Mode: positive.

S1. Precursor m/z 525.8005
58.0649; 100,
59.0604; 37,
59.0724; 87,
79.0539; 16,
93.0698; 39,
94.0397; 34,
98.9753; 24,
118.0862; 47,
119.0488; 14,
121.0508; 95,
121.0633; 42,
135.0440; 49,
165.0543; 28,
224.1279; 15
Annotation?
By mass alone: 119.0488 C8H7O+, 118.0862 C5H12NO2+, 94.0397 C4H4N3+, 93.0698 C7H9+, 79.0539 C6H7+, 59.0604 C2H7N2+, 58.0649 C3H8N+. Retention time: 37 s.

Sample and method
Study organism: Water
Sample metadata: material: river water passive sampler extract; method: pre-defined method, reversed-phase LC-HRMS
